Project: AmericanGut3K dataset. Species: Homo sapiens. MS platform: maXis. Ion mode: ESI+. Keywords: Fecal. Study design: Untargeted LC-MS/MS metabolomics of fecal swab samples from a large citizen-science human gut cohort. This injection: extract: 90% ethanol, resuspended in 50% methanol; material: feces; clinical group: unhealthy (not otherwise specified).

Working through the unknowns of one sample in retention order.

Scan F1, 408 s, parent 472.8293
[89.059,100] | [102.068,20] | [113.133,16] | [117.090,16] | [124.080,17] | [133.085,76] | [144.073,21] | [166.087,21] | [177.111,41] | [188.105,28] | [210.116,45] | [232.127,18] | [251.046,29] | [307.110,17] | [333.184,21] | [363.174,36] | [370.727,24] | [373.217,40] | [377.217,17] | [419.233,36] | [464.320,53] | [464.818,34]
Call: Small ions: 113.133 C8H17+, 89.059 C4H9O2+. Often a marker: 89.059 (polyethylene glycol unit); isomers are possible.

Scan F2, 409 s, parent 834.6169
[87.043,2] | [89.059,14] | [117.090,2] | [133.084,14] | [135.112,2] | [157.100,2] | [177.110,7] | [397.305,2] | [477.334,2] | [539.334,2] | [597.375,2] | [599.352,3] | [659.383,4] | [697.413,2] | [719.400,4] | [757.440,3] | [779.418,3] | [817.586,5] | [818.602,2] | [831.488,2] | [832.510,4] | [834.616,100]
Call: Best ion formula, uncertain: C41H88NO15+. A better scan would help confirm this.

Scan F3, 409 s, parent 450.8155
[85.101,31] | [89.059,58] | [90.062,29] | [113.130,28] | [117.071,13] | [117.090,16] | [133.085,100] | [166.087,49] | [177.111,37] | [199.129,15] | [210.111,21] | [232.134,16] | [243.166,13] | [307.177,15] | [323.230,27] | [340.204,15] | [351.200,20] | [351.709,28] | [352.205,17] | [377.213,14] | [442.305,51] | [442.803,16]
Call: Small ions: 89.059 C4H9O2+, 85.101 C6H13+. Often a marker: 89.059 (polyethylene glycol unit); isomers are possible.

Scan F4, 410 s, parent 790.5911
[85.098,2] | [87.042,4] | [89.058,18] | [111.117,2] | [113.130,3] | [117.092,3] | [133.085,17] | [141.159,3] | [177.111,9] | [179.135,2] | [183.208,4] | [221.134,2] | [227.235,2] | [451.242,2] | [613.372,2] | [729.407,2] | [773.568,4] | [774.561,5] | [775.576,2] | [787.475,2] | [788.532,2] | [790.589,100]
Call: Ion formula C39H84NO14+; adduct and structure open. A better scan would help confirm this.

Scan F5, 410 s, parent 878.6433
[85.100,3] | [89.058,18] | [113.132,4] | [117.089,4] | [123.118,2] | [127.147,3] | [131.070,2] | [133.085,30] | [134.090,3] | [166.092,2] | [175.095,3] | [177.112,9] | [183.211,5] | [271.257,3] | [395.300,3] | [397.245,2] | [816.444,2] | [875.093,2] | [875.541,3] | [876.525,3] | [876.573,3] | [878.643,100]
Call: Best ion formula, uncertain: C43H92NO16+.
Fragment ions: 878.643: precursor | 395.300: C20H43O7+ | 183.211: C13H27+ | 133.085: C6H13O3+ | 131.070: C6H11O3+ | 127.147: C9H19+ | 113.132: C8H17+
Possible structures for C43H88O16 [M+NH4]+ (probability): CCCCCCCCCCCCCOCCOCCOCCOCCOCCOCCOCCOCCOCCOCCOCCOCCOCCOCCOCCO 31% | something else 69%

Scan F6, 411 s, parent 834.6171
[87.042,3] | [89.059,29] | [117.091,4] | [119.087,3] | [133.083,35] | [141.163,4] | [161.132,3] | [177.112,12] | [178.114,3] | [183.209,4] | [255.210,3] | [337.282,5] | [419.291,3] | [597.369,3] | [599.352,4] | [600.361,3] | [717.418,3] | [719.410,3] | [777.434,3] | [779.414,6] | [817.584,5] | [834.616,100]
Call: Best ion formula, uncertain: C41H88NO15+. A better scan would help confirm this.

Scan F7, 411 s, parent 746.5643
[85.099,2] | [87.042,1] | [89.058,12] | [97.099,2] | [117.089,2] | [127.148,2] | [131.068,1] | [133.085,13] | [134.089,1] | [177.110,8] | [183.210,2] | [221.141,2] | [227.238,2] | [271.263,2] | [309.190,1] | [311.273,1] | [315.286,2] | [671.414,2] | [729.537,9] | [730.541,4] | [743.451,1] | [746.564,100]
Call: C37H80NO13+; most likely C37H76O13 as [M+NH4]+. No structure assigned. A better scan would help confirm this.
Fragment ions: 746.564: precursor | 729.537: C37H77O13+ loss of NH3 | 311.273: C23H35+ | 309.190: C14H29O7+ | 271.263: C17H35O2+ | 221.141: C13H19NO2+• | 183.210: C13H27+ | 133.085: C6H13O3+ | 127.148: C9H19+ | 89.058: C4H9O2+
Possible structures for C37H76O13 [M+NH4]+ (probability): CCCCCCCCCCCCCOCCOCCOCCOCCOCCOCCOCCOCCOCCOCCOCCOCCO 21% | CC(C)CCCCCCCCCCOCCOCCOCCOCCOCCOCCOCCOCCOCCOCCOCCOCCO 6% | something else 73%

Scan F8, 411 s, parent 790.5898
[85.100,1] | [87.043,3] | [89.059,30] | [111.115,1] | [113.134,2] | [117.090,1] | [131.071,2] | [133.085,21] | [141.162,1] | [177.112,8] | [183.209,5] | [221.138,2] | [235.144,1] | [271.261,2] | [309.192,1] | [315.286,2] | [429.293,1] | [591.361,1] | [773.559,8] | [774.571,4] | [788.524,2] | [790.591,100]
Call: C39H84NO14+; most likely C39H80O14 as [M+NH4]+. No structure assigned. Likely class: Organooxygen compounds.
Fragment ions: 790.591: precursor | 773.559: C39H81O14+ loss of NH3 | 309.192: C14H29O7+ | 271.261: C17H35O2+ | 221.138: C10H21O5+ | 183.209: C13H27+ | 141.162: C10H21+ | 133.085: C6H13O3+ | 131.071: C6H11O3+ | 117.090: C6H13O2+ | 89.059: C4H9O2+ | 87.043: C4H7O2+ | 85.100: C6H13+
Possible structures for C39H80O14 [M+NH4]+ (probability): CCCCCCCCCCCCCOCCOCCOCCOCCOCCOCCOCCOCCOCCOCCOCCOCCOCCO 37% | CC(C)CCCCCCCCCCOCCOCCOCCOCCOCCOCCOCCOCCOCCOCCOCCOCCOCCO 6% | something else 57%
